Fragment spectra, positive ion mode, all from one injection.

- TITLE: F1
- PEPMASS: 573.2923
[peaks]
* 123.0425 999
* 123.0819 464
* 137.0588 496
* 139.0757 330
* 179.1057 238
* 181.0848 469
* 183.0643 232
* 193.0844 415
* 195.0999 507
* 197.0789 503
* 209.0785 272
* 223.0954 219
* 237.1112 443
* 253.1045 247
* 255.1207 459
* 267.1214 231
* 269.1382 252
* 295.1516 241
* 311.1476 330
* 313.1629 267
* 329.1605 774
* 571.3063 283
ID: Candidate ion formulas, none certain: C28H45O12+ (86% of fragment height). It comes off at 9.0 min.

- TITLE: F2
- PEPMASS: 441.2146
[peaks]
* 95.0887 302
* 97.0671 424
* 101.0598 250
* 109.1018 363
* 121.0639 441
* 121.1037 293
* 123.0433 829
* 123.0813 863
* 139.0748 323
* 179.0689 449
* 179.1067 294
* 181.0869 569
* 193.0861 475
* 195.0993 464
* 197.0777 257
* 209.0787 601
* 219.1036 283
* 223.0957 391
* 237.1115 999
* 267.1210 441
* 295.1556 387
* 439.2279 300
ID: Mass differences fit C6H10O4 to 295.1556. Low-mass fragments fit 109.1018 C8H13+. Candidate ion formulas, none certain: C23H29N4O5+ (83% of fragment height). It comes off at 7.5 min.

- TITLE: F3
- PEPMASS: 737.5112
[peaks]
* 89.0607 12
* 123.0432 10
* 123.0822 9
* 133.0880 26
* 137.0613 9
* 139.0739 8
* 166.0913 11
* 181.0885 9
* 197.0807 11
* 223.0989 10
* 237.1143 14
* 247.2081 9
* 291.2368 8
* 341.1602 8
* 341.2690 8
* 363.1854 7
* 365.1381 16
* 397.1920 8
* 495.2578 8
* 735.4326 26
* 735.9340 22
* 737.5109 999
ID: Low-mass fragments fit 89.0607 C4H9O2+. Possible markers: 89.0607 (polyethylene glycol unit). It comes off at 6.7 min.

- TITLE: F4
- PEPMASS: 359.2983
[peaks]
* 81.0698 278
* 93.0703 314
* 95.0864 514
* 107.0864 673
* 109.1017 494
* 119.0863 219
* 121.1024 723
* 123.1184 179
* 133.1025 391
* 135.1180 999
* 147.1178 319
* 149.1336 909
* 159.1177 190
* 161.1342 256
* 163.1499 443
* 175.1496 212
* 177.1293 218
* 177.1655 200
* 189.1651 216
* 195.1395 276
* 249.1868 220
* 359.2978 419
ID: [M+H-H2O]+ of C24H40O3; probably Lithocholic acid, CC(CCC(=O)O)C1CCC2C3CCC4CC(O)CCC4(C)C3CCC12C or a near isomer. Class: Steroids and steroid derivatives. It comes off at 6.8 min.
Peak formulas, by exact mass: 359.2978: C24H39O2+ precursor; 249.1868: C16H25O2+; 195.1395: C12H19O2+; 189.1651: C14H21+; 159.1177: C12H15+; 149.1336: C11H17+; 147.1178: C11H15+; 135.1180: C10H15+; 133.1025: C10H13+; 121.1024: C9H13+; 119.0863: C9H11+; 109.1017: C8H13+; 107.0864: C8H11+; 95.0864: C7H11+; 93.0703: C7H9+; 81.0698: C6H9+
Chance of each structure for C24H40O3 [M+H-H2O]+: Lithocholic acid, CC(CCC(=O)O)C1CCC2C3CCC4CC(O)CCC4(C)C3CCC12C, p=0.48; CC(CCC(=O)O)C1CCC2C3CCC4CCCC(O)C4(C)C3CCC12C, p=0.04; 7alpha-Hydroxy-5beta-cholan-24-oic Acid, CC(CCC(=O)O)C1CCC2C3C(O)CC4CCCCC4(C)C3CCC12C, p=0.03; none of these, p=0.45

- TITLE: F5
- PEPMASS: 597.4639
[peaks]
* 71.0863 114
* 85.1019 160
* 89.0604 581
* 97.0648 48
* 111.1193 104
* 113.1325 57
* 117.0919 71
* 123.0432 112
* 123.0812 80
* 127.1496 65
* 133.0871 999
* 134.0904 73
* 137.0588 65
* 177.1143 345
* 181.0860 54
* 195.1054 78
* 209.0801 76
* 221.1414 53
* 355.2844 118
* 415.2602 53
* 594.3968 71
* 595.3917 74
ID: Low-mass fragments fit 117.0919 C6H13O2+, 113.1325 C8H17+, 89.0604 C4H9O2+, 85.1019 C6H13+, 71.0863 C5H11+. Possible markers: 89.0604 (polyethylene glycol unit). It comes off at 7.1 min.

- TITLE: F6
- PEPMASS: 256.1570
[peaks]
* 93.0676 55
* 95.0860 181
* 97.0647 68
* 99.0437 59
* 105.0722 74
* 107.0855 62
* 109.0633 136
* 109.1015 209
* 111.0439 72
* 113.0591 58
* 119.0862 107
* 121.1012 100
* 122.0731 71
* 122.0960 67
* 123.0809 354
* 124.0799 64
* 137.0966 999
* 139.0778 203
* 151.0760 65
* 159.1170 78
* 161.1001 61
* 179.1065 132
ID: Tentative composition C13H22NO4+. This scan alone may not settle the call. It comes off at 8.8 min.
Peak formulas, by exact mass: 179.1065: C11H15O2+; 159.1170: C12H15+; 151.0760: C9H11O2+; 137.0966: C9H13O+; 122.0960: C8H12N+; 121.1012: C9H13+; 119.0862: C9H11+; 113.0591: C6H9O2+; 111.0439: C6H7O2+; 109.1015: C8H13+; 109.0633: C7H9O+; 107.0855: C8H11+; 99.0437: C5H7O2+; 97.0647: C6H9O+; 95.0860: C7H11+

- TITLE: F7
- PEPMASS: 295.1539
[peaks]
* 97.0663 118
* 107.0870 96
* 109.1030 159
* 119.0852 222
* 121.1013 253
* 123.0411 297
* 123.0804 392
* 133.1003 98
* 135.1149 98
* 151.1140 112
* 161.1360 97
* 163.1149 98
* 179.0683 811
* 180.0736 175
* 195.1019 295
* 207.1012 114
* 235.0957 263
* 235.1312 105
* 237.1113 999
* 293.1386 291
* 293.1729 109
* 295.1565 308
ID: Tentative composition C16H23O5+. The call may need more than this one scan. It comes off at 9.1 min.
Peak formulas, by exact mass: 295.1565: C16H23O5+ precursor; 237.1113: C13H17O4+; 235.1312: C14H19O3+; 235.0957: C13H15O4+; 207.1012: C12H15O3+; 195.1019: C11H15O3+; 133.1003: C10H13+; 121.1013: C9H13+; 119.0852: C9H11+

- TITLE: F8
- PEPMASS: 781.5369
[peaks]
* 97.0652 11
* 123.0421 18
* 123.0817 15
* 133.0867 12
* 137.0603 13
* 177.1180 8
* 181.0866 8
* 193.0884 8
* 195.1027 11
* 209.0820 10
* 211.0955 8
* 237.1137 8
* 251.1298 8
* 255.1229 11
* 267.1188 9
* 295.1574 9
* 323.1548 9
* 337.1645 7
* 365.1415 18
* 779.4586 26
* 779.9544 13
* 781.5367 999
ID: Unknown. It comes off at 6.7 min.

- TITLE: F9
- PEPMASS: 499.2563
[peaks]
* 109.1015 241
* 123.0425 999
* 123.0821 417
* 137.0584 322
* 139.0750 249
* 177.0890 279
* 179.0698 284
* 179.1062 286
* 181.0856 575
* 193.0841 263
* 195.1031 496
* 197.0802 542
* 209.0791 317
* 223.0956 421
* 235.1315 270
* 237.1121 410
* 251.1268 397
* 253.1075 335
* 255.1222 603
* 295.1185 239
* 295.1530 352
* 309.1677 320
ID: Low-mass fragments fit 109.1015 C8H13+. Candidate ion formulas, none certain: C25H39O10+ (91% of fragment height). It comes off at 8.6 min.

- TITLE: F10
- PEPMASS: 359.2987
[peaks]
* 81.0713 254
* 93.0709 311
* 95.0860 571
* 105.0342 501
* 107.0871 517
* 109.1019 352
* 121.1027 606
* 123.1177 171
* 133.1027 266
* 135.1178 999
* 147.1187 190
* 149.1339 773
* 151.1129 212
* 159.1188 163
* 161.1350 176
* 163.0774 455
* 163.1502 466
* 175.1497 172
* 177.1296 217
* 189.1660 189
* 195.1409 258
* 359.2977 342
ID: Low-mass fragments fit 151.1129 C10H15O+, 135.1178 C10H15+, 123.1177 C9H15+, 109.1019 C8H13+, 95.0860 C7H11+, 93.0709 C7H9+. It comes off at 6.7 min.

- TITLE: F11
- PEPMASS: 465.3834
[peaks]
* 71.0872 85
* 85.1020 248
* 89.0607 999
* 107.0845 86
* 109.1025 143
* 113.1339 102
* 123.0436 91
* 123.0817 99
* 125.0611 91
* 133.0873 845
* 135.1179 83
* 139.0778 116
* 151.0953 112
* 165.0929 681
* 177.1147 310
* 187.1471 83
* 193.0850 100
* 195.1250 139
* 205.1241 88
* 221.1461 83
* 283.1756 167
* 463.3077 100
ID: Low-mass fragments fit 135.1179 C10H15+, 109.1025 C8H13+, 89.0607 C4H9O2+, 85.1020 C6H13+. Possible markers: 89.0607 (polyethylene glycol unit). It comes off at 7.2 min.

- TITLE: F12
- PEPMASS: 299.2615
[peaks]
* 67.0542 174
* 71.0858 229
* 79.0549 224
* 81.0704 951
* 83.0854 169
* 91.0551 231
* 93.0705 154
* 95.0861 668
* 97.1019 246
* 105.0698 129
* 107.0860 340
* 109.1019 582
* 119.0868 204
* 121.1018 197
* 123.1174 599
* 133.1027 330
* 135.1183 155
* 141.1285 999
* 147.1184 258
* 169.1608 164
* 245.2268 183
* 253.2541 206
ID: [M+H]+ of C18H34O3; best candidate, uncertain: 10-Oxooctadecanoic acid, CCCCCCCCC(=O)CCCCCCCCC(=O)O. Class: Fatty Acyls. It comes off at 7.1 min.
Peak formulas, by exact mass: 253.2541: C17H33O+; 245.2268: C18H29+; 141.1285: C9H17O+; 123.1174: C9H15+; 121.1018: C9H13+; 119.0868: C9H11+; 109.1019: C8H13+; 107.0860: C8H11+; 105.0698: C8H9+; 97.1019: C7H13+; 95.0861: C7H11+; 93.0705: C7H9+; 91.0551: C7H7+; 83.0854: C6H11+; 81.0704: C6H9+; 79.0549: C6H7+; 71.0858: C5H11+; 67.0542: C5H7+
Chance of each structure for C18H34O3 [M+H]+: 10-Oxooctadecanoic acid, CCCCCCCCC(=O)CCCCCCCCC(=O)O, p=0.65; none of these, p=0.35

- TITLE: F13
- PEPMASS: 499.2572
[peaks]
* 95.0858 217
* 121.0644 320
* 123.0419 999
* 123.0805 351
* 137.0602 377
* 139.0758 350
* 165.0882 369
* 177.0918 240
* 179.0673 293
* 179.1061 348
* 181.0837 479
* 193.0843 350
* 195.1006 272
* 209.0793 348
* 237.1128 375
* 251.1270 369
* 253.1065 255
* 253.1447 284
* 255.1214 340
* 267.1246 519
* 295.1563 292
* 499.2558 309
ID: Low-mass fragments fit 95.0858 C7H11+. It comes off at 7.6 min.

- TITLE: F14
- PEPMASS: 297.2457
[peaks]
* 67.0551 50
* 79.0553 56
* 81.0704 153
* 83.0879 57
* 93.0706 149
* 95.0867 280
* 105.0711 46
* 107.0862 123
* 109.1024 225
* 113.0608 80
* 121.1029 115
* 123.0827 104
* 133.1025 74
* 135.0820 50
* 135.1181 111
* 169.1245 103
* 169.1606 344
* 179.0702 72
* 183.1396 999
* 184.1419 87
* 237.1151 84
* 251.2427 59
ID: Low-mass fragments fit 113.0608 C6H9O2+, 109.1024 C8H13+, 107.0862 C8H11+, 95.0867 C7H11+, 93.0706 C7H9+, 81.0704 C6H9+, 79.0553 C6H7+. It comes off at 6.9 min.

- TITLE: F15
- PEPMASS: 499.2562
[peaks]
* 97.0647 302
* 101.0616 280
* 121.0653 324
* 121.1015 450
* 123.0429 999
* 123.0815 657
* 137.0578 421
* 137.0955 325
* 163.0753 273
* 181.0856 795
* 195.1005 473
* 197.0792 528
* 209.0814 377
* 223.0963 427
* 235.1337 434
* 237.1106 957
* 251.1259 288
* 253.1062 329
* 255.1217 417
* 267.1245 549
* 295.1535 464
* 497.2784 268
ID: Low-mass fragments fit 121.1015 C9H13+. Candidate ion formulas, none certain: C25H39O10+ (91% of fragment height). It comes off at 7.6 min.

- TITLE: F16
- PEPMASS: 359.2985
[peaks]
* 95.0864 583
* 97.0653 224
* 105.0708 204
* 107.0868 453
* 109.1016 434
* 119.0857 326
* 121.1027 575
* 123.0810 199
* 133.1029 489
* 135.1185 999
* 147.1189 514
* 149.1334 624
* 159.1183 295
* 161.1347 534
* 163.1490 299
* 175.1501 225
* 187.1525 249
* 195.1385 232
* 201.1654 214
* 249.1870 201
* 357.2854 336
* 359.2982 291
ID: Low-mass fragments fit 163.1490 C12H19+, 149.1334 C11H17+, 119.0857 C9H11+, 109.1016 C8H13+, 107.0868 C8H11+, 105.0708 C8H9+, 95.0864 C7H11+. It comes off at 6.9 min.

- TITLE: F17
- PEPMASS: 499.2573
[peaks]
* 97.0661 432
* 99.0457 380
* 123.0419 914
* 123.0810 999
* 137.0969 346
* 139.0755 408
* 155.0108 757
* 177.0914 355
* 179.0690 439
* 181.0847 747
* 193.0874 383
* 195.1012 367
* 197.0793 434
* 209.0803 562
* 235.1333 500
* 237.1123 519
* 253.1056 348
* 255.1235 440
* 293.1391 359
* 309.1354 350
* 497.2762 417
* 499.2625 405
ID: Tentative composition C23H40NaO10+. It comes off at 7.6 min.
Peak formulas, by exact mass: 255.1235: C13H19O5+; 237.1123: C13H17O4+; 235.1333: C14H19O3+; 209.0803: C11H13O4+; 195.1012: C11H15O3+; 193.0874: C11H13O3+; 177.0914: C11H13O2+; 139.0755: C8H11O2+; 137.0969: C9H13O+; 97.0661: C6H9O+

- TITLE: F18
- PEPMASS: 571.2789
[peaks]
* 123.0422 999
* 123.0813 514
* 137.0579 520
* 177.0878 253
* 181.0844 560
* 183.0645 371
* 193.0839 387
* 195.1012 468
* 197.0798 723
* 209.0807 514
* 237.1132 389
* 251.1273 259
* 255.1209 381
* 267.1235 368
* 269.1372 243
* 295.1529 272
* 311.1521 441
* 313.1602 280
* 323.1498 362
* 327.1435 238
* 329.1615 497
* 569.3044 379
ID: Unknown. It comes off at 8.9 min.

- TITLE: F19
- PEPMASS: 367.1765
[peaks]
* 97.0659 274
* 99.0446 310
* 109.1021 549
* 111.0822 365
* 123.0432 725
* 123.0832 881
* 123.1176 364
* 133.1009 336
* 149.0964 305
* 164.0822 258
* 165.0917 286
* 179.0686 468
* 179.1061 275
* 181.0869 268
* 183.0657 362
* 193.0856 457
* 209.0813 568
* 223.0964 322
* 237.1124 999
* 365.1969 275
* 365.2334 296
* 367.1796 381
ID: Tentative composition C19H27O7+. This scan alone may not settle the call. It comes off at 7.4 min.
Peak formulas, by exact mass: 237.1124: C13H17O4+; 223.0964: C12H15O4+; 209.0813: C11H13O4+; 193.0856: C11H13O3+; 183.0657: C9H11O4+; 181.0869: C10H13O3+; 179.1061: C11H15O2+; 179.0686: C10H11O3+; 165.0917: C10H13O2+; 149.0964: C10H13O+; 133.1009: C10H13+; 123.1176: C9H15+; 109.1021: C8H13+; 99.0446: C5H7O2+; 97.0659: C6H9O+
Chance of each structure for C19H28O8 [M+H-H2O]+: Artesunate, CC1CCC2C(C)C(OC(=O)CCC(=O)O)OC3OC4(C)CCC1C32OO4, p=0.30; none of these, p=0.70

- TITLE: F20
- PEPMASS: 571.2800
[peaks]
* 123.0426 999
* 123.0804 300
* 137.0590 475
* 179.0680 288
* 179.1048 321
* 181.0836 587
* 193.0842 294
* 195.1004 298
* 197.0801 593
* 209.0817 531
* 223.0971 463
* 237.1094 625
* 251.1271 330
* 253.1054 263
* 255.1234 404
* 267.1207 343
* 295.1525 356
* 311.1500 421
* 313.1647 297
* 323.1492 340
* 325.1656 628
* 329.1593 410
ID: No annotation. It comes off at 8.6 min.

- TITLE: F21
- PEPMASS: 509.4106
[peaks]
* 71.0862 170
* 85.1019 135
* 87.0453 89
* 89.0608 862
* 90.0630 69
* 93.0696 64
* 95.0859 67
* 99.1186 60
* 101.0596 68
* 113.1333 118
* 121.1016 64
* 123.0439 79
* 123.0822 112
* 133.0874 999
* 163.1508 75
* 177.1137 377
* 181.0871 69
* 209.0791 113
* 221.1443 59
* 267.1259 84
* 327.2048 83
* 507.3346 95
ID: Tentative composition C27H57O8+. It comes off at 7.1 min.

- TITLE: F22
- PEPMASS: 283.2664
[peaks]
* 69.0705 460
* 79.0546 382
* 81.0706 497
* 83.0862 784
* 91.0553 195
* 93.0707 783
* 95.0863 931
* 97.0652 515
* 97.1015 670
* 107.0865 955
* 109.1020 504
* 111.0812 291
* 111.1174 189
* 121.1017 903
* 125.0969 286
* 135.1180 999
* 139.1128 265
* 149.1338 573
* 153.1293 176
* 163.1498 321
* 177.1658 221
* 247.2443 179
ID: C18H35O2+; most likely C18H34O2 as [M+H]+. No structure assigned. Class: Fatty Acyls. It comes off at 7.0 min.
Peak formulas, by exact mass: 139.1128: C9H15O+; 135.1180: C10H15+; 125.0969: C8H13O+; 121.1017: C9H13+; 111.1174: C8H15+; 111.0812: C7H11O+; 109.1020: C8H13+; 107.0865: C8H11+; 97.1015: C7H13+; 97.0652: C6H9O+; 95.0863: C7H11+; 93.0707: C7H9+; 91.0553: C7H7+; 83.0862: C6H11+; 81.0706: C6H9+; 79.0546: C6H7+; 69.0705: C5H9+

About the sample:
Organism: Homo sapiens
Acquired on: maXis
Method: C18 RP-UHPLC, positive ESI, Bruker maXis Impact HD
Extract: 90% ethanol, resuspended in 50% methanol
Material: feces (swab extract)
Title: feeding study
Tags: human, fecal, swab wash test
MassIVE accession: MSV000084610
